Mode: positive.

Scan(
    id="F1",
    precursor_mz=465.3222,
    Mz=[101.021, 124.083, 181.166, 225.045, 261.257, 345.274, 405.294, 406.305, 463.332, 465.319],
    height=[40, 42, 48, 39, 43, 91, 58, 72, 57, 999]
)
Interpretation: Tentative composition C27H45O6+. A better scan would help confirm this. Retention 7.7 min.

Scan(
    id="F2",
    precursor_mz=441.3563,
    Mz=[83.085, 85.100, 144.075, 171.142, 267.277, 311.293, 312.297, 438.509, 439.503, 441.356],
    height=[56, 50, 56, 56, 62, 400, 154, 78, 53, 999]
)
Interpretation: Tentative composition C26H49O5+. A better scan would help confirm this. Retention 8.0 min.

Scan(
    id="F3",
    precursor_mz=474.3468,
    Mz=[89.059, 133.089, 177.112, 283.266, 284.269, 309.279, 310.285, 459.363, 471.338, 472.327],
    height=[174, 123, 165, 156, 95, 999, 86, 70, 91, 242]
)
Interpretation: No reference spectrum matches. Formula: undetermined. Small ions: 89.059 C4H9O2+. Retention 7.7 min.

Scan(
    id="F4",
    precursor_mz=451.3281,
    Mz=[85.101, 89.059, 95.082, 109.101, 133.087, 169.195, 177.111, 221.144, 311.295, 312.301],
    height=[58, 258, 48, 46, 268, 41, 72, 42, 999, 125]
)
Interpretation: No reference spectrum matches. Formula: undetermined. Small ions: 89.059 C4H9O2+, 85.101 C6H13+. Retention 7.9 min.

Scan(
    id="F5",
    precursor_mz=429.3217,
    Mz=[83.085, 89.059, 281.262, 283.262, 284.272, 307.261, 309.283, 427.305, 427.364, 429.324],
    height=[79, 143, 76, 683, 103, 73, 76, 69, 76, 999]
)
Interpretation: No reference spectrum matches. Ranked ion formulas (unconfirmed): C24H45O6+ (57% of fragment height). Losses from the precursor: C6H10O4 to 283.262. Small ions: 89.059 C4H9O2+, 83.085 C6H11+. Retention 7.5 min.

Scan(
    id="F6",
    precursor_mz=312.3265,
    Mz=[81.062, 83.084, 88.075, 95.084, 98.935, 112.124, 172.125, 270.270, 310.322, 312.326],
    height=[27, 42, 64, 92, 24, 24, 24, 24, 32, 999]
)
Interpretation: The ion is C20H42NO+. A better scan would help confirm this. Retention 8.0 min.

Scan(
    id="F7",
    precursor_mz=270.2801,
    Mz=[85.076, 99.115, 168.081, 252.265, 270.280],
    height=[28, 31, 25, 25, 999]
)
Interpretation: The ion is C17H36NO+. A better scan would help confirm this. Retention 8.2 min.

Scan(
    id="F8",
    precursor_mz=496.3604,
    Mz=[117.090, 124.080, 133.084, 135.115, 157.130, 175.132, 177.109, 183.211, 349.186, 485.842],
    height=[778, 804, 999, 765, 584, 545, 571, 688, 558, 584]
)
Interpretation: Tentative composition C28H50NO6+. A better scan would help confirm this. Much of the strong signal is not assigned to this ion. Retention 7.6 min.

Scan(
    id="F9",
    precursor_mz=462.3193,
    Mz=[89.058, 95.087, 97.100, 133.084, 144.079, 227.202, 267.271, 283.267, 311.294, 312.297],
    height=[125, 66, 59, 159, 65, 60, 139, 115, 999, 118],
    ion=["", "", "C7H13+", "", "", "", "", "", "C20H39O2+", ""]
)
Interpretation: Tentative composition C27H44NO5+. A better scan would help confirm this. Retention 7.9 min.
Possible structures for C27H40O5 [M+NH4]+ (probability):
CC1CCC2(OC1)OC1CC3C4CCC5CC(O)CCC5(C)C4C(=O)C(=O)C3(C)C1C2C (0.13)
CC1COC2(OC3CC4C5CCC6CC(O)CCC6(C)C5CC(=O)C4(C)C3C2C)C(=O)C1 (0.08)
Nummularogenin, CC1CCC2(OC1)OC1CC3C4CCC5CC(O)C(=O)CC5(C)C4CC(=O)C3(C)C1C2C (0.08)
CC1COC2(OC3CC4C5CC(=O)C6CC(O)CCC6(C)C5CCC4(C)C3C2C)C(=O)C1 (0.07)
other (0.64)

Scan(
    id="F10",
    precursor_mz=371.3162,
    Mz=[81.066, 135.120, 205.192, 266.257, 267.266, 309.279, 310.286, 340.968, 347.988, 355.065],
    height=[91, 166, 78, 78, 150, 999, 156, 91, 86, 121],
    ion=["", "", "", "", "C18H35O+", "C20H37O2+ loss of C2H6O2", "", "", "", ""]
)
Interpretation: Tentative composition C22H43O4+. Retention 7.7 min.

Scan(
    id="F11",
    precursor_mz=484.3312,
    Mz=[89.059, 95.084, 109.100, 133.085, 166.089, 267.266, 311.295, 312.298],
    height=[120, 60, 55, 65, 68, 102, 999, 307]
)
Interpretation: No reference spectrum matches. Formula: undetermined. Small ions: 109.100 C8H13+, 89.059 C4H9O2+. Retention 7.9 min.

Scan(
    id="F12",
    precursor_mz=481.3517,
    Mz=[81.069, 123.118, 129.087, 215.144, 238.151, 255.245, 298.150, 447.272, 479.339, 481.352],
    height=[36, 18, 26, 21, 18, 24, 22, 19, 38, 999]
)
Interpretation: Tentative composition C26H50NaO6+. This ion alone may not settle the call. Retention 7.7 min.

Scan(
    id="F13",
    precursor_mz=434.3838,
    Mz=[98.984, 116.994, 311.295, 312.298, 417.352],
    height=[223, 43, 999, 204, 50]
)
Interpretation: The ion is C24H52NO5+. Much of the strong signal is not assigned to this ion. Retention 8.2 min.

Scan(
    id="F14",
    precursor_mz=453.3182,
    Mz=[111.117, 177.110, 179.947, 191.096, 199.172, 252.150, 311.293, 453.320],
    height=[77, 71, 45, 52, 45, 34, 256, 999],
    ion=["C8H15+", "", "", "", "", "", "C20H39O2+", "C26H45O6+ precursor"]
)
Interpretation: Tentative composition C26H45O6+. A better scan would help confirm this. Retention 8.0 min.

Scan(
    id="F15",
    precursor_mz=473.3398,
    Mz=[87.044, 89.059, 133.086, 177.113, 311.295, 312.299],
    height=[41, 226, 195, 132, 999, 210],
    ion=["C4H7O2+", "", "", "", "C20H39O2+", ""]
)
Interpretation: [M+Na]+ of C31H46O2; a weak lead is Phylloquinone, CC(=CCC1=C(C)C(=O)c2ccccc2C1=O)CCCC(C)CCCC(C)CCCC(C)C or something close to it. A better scan would help confirm this. Retention 7.9 min.
Possible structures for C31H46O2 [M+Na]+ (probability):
Phylloquinone, CC(=CCC1=C(C)C(=O)c2ccccc2C1=O)CCCC(C)CCCC(C)CCCC(C)C (0.52)
other (0.48)

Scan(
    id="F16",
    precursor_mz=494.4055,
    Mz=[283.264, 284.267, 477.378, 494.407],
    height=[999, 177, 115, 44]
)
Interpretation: The ion is C26H56NO7+. Much of the strong signal is not assigned to this ion. Retention 7.6 min.

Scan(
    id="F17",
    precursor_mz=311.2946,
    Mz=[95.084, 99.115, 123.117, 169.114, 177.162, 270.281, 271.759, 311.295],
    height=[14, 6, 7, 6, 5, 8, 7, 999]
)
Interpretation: Tentative composition C20H39O2+. Retention 8.0 min.

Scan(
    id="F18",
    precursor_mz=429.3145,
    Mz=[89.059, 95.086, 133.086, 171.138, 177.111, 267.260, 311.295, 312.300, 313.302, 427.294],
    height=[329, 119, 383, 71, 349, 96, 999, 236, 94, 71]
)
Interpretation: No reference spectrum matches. Formula: undetermined. Small ions: 95.086 C7H11+, 89.059 C4H9O2+. Retention 8.0 min.

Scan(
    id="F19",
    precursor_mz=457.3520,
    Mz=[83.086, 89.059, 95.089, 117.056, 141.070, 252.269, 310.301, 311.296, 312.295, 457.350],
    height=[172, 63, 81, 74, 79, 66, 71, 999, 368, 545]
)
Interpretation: Tentative composition C26H49O6+. A better scan would help confirm this. Retention 8.0 min.

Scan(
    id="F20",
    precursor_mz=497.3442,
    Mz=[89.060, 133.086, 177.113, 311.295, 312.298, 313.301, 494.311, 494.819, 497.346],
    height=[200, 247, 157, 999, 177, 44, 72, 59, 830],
    ion=["", "", "", "C20H39O2+", "", "", "", "", "C26H50NaO7+ precursor"]
)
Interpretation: Tentative composition C26H50NaO7+. Retention 7.9 min.

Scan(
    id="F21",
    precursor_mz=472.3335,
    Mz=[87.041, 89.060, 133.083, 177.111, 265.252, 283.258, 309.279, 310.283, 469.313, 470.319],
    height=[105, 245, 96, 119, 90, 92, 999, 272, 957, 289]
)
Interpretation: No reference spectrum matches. Formula: undetermined. Small ions: 89.060 C4H9O2+. Retention 7.5 min.

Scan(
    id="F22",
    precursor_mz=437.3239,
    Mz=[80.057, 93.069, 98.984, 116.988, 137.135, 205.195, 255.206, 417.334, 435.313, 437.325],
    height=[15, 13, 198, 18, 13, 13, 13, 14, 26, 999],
    ion=["", "C7H9+", "", "", "", "C15H25+", "", "", "", "C24H46NaO5+ precursor"]
)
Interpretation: Tentative composition C24H46NaO5+. This ion alone may not settle the call. Retention 7.7 min.

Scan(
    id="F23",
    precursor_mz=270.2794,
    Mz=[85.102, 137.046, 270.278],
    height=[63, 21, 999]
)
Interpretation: The ion is C17H36NO+. A better scan would help confirm this. Retention 7.6 min.

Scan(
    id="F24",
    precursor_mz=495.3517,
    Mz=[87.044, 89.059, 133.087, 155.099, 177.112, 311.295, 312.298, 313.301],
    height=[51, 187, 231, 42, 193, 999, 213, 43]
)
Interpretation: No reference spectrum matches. Formula: undetermined. Small ions: 89.059 C4H9O2+, 87.044 C4H7O2+. Retention 7.9 min.

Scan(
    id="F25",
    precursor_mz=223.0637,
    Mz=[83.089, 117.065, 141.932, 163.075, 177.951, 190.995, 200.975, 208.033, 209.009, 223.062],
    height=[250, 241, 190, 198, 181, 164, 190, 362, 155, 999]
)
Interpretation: Likely siloxane background ion. A better scan would help confirm this. Retention 8.1 min.

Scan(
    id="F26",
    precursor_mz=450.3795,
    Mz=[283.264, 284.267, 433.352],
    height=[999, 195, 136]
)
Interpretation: The ion is C24H52NO6+. Much of the strong signal is not assigned to this ion. Retention 7.6 min.

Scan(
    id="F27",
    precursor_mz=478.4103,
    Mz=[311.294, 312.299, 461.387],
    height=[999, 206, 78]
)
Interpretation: The ion is C26H56NO6+. Much of the strong signal is not assigned to this ion. Retention 8.2 min.

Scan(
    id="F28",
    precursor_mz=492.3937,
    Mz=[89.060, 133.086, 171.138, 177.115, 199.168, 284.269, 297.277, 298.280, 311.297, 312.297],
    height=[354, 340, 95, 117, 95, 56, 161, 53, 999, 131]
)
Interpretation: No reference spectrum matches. Formula: undetermined. Small ions: 171.138 C10H19O2+, 89.060 C4H9O2+. Retention 7.9 min.

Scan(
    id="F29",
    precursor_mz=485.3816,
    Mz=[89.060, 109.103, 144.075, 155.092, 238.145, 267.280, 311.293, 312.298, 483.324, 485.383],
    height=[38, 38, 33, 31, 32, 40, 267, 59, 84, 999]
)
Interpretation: Tentative composition C28H53O6+. A better scan would help confirm this. Retention 7.9 min.

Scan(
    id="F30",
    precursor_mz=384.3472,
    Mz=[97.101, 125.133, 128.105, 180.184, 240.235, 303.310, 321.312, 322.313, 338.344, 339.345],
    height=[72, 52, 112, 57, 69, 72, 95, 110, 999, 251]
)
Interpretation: The ion is C23H46NO3+. Retention 7.7 min.

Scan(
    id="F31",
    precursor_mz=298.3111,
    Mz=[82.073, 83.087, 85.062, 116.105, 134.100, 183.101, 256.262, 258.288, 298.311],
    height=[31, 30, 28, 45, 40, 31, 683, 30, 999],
    ion=["", "", "", "", "", "", "C16H34NO+ loss of C3H6", "", "C19H40NO+ precursor"]
)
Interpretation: [M+H]+ of C19H39NO; a weak lead is Palmitoylisopropylamide, CCCCCCCCCCCCCCCC(=O)NC(C)C or something close to it. Retention 7.9 min.
Possible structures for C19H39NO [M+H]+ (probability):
Palmitoylisopropylamide, CCCCCCCCCCCCCCCC(=O)NC(C)C (0.57)
Hexadecanoic acid propylamide, CCCCCCCCCCCCCCCC(=O)NCCC (0.06)
other (0.37)

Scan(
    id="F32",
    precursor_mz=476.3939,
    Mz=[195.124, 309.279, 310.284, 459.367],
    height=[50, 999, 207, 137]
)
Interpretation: The ion is C26H54NO6+. Much of the strong signal is not assigned to this ion. Retention 7.7 min.

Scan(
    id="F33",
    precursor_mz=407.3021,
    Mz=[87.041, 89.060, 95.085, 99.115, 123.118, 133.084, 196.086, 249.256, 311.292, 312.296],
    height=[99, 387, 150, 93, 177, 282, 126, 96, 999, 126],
    ion=["", "C4H9O2+", "C7H11+", "", "", "", "", "", "C20H39O2+ loss of CH4O5", ""]
)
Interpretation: Tentative composition C21H43O7+. A better scan would help confirm this. Retention 8.0 min.

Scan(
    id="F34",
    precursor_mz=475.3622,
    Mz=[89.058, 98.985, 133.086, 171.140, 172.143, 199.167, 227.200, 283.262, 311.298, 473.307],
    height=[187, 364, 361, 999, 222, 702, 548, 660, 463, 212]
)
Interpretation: Tentative composition C26H51O7+. Retention 7.9 min.

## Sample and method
Organism: Homo sapiens
Acquired on: maXis impact HD
This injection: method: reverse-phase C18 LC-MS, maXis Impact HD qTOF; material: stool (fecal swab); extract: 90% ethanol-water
Data set: American Gut Phase 1 - Metabolomics
